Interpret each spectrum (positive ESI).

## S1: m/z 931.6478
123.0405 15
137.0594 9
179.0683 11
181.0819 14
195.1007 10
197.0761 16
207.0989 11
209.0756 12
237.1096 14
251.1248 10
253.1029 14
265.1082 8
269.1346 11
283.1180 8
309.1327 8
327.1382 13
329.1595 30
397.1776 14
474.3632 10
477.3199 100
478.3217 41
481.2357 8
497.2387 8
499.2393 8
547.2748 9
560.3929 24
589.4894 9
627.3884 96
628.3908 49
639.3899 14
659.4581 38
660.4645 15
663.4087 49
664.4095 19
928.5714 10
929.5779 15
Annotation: C52H92NaO12+; most likely C26H46O6 as [2M+Na]+. No structure assigned. Another ion of the same compound would help confirm this. Confidence 0.84. Elutes at 6.7 min.
Annotated peaks: 179.0683 = C8H12NaO3+ | 195.1007 = C11H15O3+ | 207.0989 = C10H16NaO3+ | 237.1096 = C11H18NaO4+ | 251.1248 = C12H20NaO4+ | 253.1029 = C11H18NaO5+ | 269.1346 = C12H22NaO5+ | 283.1180 = C14H19O6+ | 309.1327 = C16H21O6+ | 327.1382 = C23H19O2+ | 329.1595 = C16H25O7+ | 477.3199 = C28H45O6+ | 497.2387 = C25H37O10+ | 547.2748 = C26H43O12+ | 628.3908 = C35H57NaO8+•

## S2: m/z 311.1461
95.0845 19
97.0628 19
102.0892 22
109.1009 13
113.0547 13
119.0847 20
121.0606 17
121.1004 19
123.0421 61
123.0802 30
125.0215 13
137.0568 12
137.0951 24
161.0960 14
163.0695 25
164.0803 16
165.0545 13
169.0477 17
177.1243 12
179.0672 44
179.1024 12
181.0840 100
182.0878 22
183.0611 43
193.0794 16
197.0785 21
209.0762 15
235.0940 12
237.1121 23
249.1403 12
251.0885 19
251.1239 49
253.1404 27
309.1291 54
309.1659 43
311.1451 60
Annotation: Tentative composition C14H24NaO6+. This scan alone may not settle the call. Confidence 0.81. Elutes at 6.9 min.
Annotated peaks: 95.0845 = C7H11+ | 97.0628 = C4H10NaO+ | 109.1009 = C8H13+ | 119.0847 = C9H11+ loss of C5H13NaO6 | 121.1004 = C9H13+ loss of C5H11NaO6 | 123.0802 = C8H11O+ loss of C6H13NaO5 | 137.0951 = C9H13O+ loss of C5H11NaO5 | 161.0960 = C11H13O+ loss of C3H11NaO5 | 165.0545 = C9H9O3+ loss of C5H15NaO3 | 177.1243 = C10H18NaO+ loss of C4H6O5 | 179.0672 = C8H12NaO3+ loss of C6H12O3 | 183.0611 = C7H12NaO4+ loss of C7H12O2 | 197.0785 = C8H14NaO4+ loss of C6H10O2 | 235.0940 = C11H16NaO4+ loss of C3H8O2 | 237.1121 = C13H17O4+ loss of CH7NaO2 | 251.0885 = C11H16NaO5+ loss of C3H8O | 251.1239 = C12H20NaO4+ loss of C2H4O2 | 253.1404 = C12H22NaO4+ loss of C2H2O2 | 311.1451 = C14H24NaO6+ precursor

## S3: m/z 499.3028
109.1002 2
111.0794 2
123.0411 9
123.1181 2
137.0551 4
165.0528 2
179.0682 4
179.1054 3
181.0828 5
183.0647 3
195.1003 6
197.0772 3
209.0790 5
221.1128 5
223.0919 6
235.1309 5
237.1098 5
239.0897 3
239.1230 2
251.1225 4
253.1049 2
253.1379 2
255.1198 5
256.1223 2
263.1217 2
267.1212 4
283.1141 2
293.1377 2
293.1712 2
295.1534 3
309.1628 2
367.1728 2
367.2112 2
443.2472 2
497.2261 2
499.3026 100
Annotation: Tentative composition C28H44NaO6+. This scan alone may not settle the call. Confidence 0.71. Elutes at 6.4 min.
Annotated peaks: 109.1002 = C8H13+ | 111.0794 = C7H11O+ | 179.0682 = C8H12NaO3+ | 179.1054 = C11H15O2+ | 183.0647 = C9H11O4+ | 195.1003 = C11H15O3+ | 197.0772 = C8H14NaO4+ | 221.1128 = C11H18NaO3+ | 223.0919 = C10H16NaO4+ | 237.1098 = C11H18NaO4+ | 239.0897 = C12H15O5+ | 239.1230 = C11H20NaO4+ | 255.1198 = C11H20NaO5+ | 267.1212 = C14H19O5+ | 283.1141 = C12H20NaO6+ | 293.1377 = C16H21O5+ | 293.1712 = C15H26NaO4+ | 295.1534 = C16H23O5+ | 367.2112 = C20H31O6+ loss of C8H13Na | 499.3026 = C28H44NaO6+ precursor

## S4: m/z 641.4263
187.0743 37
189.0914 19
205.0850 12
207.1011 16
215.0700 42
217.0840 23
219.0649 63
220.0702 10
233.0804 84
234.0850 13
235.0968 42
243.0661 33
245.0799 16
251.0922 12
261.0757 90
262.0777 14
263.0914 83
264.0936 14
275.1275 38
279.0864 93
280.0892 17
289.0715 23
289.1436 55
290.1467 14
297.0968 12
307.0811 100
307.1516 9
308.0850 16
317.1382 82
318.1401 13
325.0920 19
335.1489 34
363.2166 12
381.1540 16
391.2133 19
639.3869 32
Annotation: Tentative composition C35H61O10+. Another ion of the same compound would help confirm this. Confidence 0.53. Elutes at 6.7 min.
Annotated peaks: 187.0743 = C12H11O2+ | 189.0914 = C12H13O2+ | 205.0850 = C12H13O3+ | 207.1011 = C12H15O3+ | 215.0700 = C13H11O3+ | 217.0840 = C13H13O3+ | 219.0649 = C12H11O4+ | 233.0804 = C13H13O4+ | 235.0968 = C13H15O4+ | 245.0799 = C14H13O4+ | 261.0757 = C14H13O5+ | 263.0914 = C14H15O5+ | 275.1275 = C16H19O4+ | 279.0864 = C14H15O6+ | 289.1436 = C17H21O4+ | 297.0968 = C14H17O7+ | 307.0811 = C15H15O7+ | 307.1516 = C17H23O5+ | 317.1382 = C18H21O5+ | 325.0920 = C15H17O8+ | 335.1489 = C18H23O6+ | 363.2166 = C21H31O5+

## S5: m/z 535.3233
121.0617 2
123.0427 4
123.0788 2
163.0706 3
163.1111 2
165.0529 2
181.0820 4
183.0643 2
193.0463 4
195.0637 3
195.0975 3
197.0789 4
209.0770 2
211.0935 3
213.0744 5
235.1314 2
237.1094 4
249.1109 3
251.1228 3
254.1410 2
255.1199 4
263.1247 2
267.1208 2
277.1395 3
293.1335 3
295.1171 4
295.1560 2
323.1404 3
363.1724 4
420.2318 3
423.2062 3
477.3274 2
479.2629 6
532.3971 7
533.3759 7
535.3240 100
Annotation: Tentative composition C28H48NaO8+. Another ion of the same compound would help confirm this. Confidence 0.71. Elutes at 6.4 min.
Annotated peaks: 121.0617 = C6H10NaO+ | 163.1111 = C11H15O+ | 183.0643 = C9H11O4+ | 193.0463 = C8H10NaO4+ | 195.0637 = C10H11O4+ | 195.0975 = C9H16NaO3+ | 197.0789 = C10H13O4+ | 211.0935 = C9H16NaO4+ | 213.0744 = C10H13O5+ | 235.1314 = C14H19O3+ | 237.1094 = C11H18NaO4+ | 249.1109 = C14H17O4+ | 255.1199 = C11H20NaO5+ | 263.1247 = C13H20NaO4+ | 277.1395 = C14H22NaO4+ | 293.1335 = C14H22NaO5+ | 295.1171 = C15H19O6+ | 535.3240 = C28H48NaO8+ precursor

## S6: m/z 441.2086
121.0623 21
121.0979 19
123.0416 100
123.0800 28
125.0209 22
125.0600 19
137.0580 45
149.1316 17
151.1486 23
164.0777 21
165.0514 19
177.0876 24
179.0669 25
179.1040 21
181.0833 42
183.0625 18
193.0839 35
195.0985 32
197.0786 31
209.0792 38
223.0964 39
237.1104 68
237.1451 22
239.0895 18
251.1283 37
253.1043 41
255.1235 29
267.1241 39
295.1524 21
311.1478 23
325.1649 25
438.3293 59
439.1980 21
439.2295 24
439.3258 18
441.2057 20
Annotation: C20H34NaO9+; most likely C20H34O9 as [M+Na]+. No structure assigned. This scan alone may not settle the call. Confidence 0.81. Elutes at 6.3 min.
Annotated peaks: 121.0623 = C6H10NaO+ | 123.0800 = C8H11O+ | 125.0209 = C4H6NaO3+ | 125.0600 = C7H9O2+ | 149.1316 = C11H17+ | 165.0514 = C7H10NaO3+ | 177.0876 = C9H14NaO2+ | 179.0669 = C8H12NaO3+ | 179.1040 = C9H16NaO2+ | 183.0625 = C7H12NaO4+ | 193.0839 = C9H14NaO3+ | 195.0985 = C9H16NaO3+ | 197.0786 = C8H14NaO4+ | 223.0964 = C12H15O4+ | 237.1104 = C13H17O4+ | 237.1451 = C12H22NaO3+ | 251.1283 = C14H19O4+ loss of C6H15NaO5 | 253.1043 = C11H18NaO5+ loss of C9H16O4 | 295.1524 = C16H23O5+ loss of C4H11NaO4 | 311.1478 = C16H23O6+ loss of C4H11NaO3 | 325.1649 = C17H25O6+ loss of C3H9NaO3 | 441.2057 = C20H34NaO9+ precursor

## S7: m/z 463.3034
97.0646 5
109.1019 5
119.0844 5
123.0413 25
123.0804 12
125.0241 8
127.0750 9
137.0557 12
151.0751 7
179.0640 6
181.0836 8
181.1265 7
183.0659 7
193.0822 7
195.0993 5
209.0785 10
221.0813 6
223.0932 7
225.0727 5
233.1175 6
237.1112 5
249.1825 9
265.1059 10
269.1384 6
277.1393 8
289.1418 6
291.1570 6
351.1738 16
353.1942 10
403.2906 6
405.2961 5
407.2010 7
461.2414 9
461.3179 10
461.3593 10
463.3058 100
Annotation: Fragments with one fitting formula: 127.0750 C7H11O2+, 123.0804 C8H11O+, 119.0844 C9H11+, 97.0646 C6H9O+. Elutes at 6.6 min.

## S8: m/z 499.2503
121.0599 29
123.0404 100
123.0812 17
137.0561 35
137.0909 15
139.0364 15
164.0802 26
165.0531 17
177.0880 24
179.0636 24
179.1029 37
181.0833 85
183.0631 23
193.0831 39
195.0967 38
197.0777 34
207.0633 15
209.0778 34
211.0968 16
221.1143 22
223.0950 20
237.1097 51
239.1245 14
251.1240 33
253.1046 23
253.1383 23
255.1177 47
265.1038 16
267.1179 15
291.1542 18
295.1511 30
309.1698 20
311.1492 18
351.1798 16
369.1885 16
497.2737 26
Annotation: No confident match or formula. Elutes at 6.5 min.

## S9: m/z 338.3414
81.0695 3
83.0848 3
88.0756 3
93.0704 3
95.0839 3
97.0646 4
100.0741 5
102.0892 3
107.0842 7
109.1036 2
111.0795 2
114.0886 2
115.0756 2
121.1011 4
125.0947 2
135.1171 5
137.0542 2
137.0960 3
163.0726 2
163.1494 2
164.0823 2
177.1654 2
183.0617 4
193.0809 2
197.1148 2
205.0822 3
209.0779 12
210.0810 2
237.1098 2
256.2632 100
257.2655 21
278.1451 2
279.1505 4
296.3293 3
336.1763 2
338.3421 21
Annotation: C22H44NO+; most likely C22H43NO as [M+H]+. No structure assigned. Confidence 0.80. Elutes at 6.7 min.
Annotated peaks: 97.0646 = C6H9O+ | 107.0842 = C8H11+ | 121.1011 = C9H13+ | 135.1171 = C10H15+ | 256.2632 = C16H34NO+ loss of C6H10 | 338.3421 = C22H44NO+ precursor
Ranked candidates for C22H43NO [M+H]+: N-cyclohexylhexadecanamide, CCCCCCCCCCCCCCCC(=O)NC1CCCCC1: 0.41 | none of these: 0.59

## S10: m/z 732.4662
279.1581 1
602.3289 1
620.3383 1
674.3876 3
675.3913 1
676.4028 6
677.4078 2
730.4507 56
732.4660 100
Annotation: Losses from the precursor: C4H8 to 676.4028. Tentative formulas, best first: C41H66NO10+ (score 0.22, explains 100%); C34H71NO13P+ (score 0.12, explains 100%). Elutes at 6.6 min.

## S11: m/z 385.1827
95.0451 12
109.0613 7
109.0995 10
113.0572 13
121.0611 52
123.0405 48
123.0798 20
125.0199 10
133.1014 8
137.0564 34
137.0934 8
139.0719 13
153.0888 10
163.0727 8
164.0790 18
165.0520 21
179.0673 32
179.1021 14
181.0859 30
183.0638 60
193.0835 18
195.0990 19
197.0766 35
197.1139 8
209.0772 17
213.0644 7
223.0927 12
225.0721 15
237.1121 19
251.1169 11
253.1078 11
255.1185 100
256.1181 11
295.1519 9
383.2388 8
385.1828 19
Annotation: Tentative composition C17H30NaO8+. Confidence 0.60. Elutes at 6.8 min.
Annotated peaks: 109.0613 = C5H10NaO+ | 113.0572 = C4H10NaO2+ | 121.0611 = C6H10NaO+ | 123.0798 = C8H11O+ | 125.0199 = C4H6NaO3+ | 133.1014 = C10H13+ | 137.0934 = C7H14NaO+ | 139.0719 = C6H12NaO2+ | 153.0888 = C7H14NaO2+ | 163.0727 = C8H12NaO2+ | 165.0520 = C7H10NaO3+ | 179.0673 = C8H12NaO3+ | 183.0638 = C9H11O4+ | 193.0835 = C9H14NaO3+ loss of C8H16O5 | 195.0990 = C9H16NaO3+ loss of C8H14O5 | 197.0766 = C8H14NaO4+ loss of C9H16O4 | 197.1139 = C9H18NaO3+ loss of C8H12O5 | 223.0927 = C10H16NaO4+ loss of C7H14O4 | 225.0721 = C9H14NaO5+ loss of C8H16O3 | 255.1185 = C11H20NaO5+ loss of C6H10O3 | 385.1828 = C17H30NaO8+ precursor

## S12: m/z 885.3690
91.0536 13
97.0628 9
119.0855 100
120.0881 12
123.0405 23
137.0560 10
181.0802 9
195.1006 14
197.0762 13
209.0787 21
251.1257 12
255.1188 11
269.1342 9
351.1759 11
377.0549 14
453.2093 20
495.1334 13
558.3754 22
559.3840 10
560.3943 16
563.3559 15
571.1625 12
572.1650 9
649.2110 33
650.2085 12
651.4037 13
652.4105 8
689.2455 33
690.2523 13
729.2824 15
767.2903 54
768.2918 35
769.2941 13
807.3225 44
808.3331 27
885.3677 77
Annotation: Tentative composition C53H59O8P2+. Confidence 0.68. Elutes at 6.7 min.
Annotated peaks: 91.0536 = C7H7+ | 119.0855 = C9H11+ | 195.1006 = C11H15O3+ | 251.1257 = C14H19O4+ | 650.2085 = C42H36O3P2+• | 689.2455 = C45H38O5P+ loss of C8H21O3P | 690.2523 = C45H39O5P+• | 807.3225 = C47H53O8P2+ loss of C6H6 | 885.3677 = C53H59O8P2+ precursor
Ranked candidates for C53H58O8P2 [M+H]+: CC(C)(c1ccccc1)c1ccc(OP2(=O)OCC3(CO2)COP(=O)(Oc2ccc(C(C)(C)c4ccccc4)cc2C(C)(C)c2ccccc2)OC3)c(C(C)(C)c2ccccc2)c1: 0.54 | none of these: 0.46

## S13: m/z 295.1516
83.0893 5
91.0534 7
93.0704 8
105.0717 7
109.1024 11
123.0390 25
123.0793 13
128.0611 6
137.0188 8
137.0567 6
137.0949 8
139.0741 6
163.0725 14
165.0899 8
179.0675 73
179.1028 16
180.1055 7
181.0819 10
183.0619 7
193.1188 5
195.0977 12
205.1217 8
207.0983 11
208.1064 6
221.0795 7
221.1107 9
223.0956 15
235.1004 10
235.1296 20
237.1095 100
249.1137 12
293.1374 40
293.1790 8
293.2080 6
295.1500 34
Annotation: Tentative composition C14H24NaO5+. This scan alone may not settle the call. Confidence 0.76. Elutes at 6.8 min.
Annotated peaks: 91.0534 = C7H7+ | 93.0704 = C7H9+ | 123.0793 = C8H11O+ loss of C6H13NaO4 | 137.0949 = C9H13O+ loss of C5H11NaO4 | 139.0741 = C8H11O2+ loss of C6H13NaO3 | 163.0725 = C8H12NaO2+ loss of C6H12O3 | 165.0899 = C10H13O2+ loss of C4H11NaO3 | 179.0675 = C8H12NaO3+ loss of C6H12O2 | 179.1028 = C9H16NaO2+ loss of C5H8O3 | 183.0619 = C7H12NaO4+ loss of C7H12O | 193.1188 = C10H18NaO2+ loss of C4H6O3 | 195.0977 = C9H16NaO3+ loss of C5H8O2 | 205.1217 = C13H17O2+ loss of CH7NaO3 | 207.0983 = C10H16NaO3+ loss of C4H8O2 | 235.1296 = C12H20NaO3+ loss of C2H4O2 | 237.1095 = C11H18NaO4+ loss of C3H6O | 295.1500 = C14H24NaO5+ precursor
Ranked candidates for C14H24O5 [M+Na]+: 1,2-bis[(4S)-2,2-dimethyl-1,3-dioxolan-4-yl]but-3-en-2-ol, C=CC(O)(CC1COC(C)(C)O1)C1COC(C)(C)O1: 0.12 | none of these: 0.88

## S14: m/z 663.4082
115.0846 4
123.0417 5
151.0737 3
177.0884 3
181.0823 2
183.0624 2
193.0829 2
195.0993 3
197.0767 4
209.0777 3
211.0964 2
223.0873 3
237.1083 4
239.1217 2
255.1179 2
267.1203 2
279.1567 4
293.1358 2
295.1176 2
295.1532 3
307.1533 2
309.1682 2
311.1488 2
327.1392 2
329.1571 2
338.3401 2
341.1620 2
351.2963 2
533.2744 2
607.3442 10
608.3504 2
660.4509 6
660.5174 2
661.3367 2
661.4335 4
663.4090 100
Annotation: C35H60NaO10+; most likely C35H60O10 as [M+Na]+. No structure assigned. This scan alone may not settle the call. Confidence 0.72. Elutes at 6.8 min.
Annotated peaks: 177.0884 = C9H14NaO2+ | 183.0624 = C7H12NaO4+ | 193.0829 = C9H14NaO3+ | 195.0993 = C9H16NaO3+ | 197.0767 = C8H14NaO4+ | 211.0964 = C11H15O4+ | 237.1083 = C11H18NaO4+ | 255.1179 = C11H20NaO5+ | 295.1176 = C15H19O6+ | 295.1532 = C16H23O5+ | 307.1533 = C17H23O5+ | 309.1682 = C17H25O5+ | 311.1488 = C16H23O6+ | 327.1392 = C14H24NaO7+ | 607.3442 = C31H52NaO10+ loss of C4H8 | 663.4090 = C35H60NaO10+ precursor

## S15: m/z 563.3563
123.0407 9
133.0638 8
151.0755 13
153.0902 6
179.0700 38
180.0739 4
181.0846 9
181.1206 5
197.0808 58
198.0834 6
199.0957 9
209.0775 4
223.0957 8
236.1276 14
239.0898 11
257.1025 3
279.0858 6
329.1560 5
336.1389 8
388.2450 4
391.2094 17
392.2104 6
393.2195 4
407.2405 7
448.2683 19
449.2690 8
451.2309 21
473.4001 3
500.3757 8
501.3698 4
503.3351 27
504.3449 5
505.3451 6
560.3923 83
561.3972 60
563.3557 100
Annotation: Tentative composition C30H52NaO8+. Confidence 0.71. Elutes at 6.7 min.
Annotated peaks: 133.0638 = C9H9O+ | 151.0755 = C9H11O2+ | 153.0902 = C9H13O2+ | 179.0700 = C10H11O3+ | 181.1206 = C11H17O2+ | 197.0808 = C10H13O4+ | 199.0957 = C10H15O4+ | 223.0957 = C12H15O4+ | 239.0898 = C12H15O5+ | 257.1025 = C12H17O6+ | 279.0858 = C14H15O6+ | 329.1560 = C14H26NaO7+ | 391.2094 = C20H32NaO6+ loss of C10H20O2 | 451.2309 = C22H36NaO8+ loss of C8H16 | 505.3451 = C28H50NaO6+ loss of C2H2O2 | 563.3557 = C30H52NaO8+ precursor

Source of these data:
Instrument: impact HD
Preparation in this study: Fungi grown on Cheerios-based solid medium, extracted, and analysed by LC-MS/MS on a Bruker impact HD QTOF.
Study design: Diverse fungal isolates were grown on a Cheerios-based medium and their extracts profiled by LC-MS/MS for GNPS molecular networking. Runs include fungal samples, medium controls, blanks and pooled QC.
Sample metadata: medium: Cheerios-based medium; run type: medium control; material: fungal culture extract
Project: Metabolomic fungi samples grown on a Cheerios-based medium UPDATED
Tags: Metabolomic, fungi, Microbes, Cheerios
MassIVE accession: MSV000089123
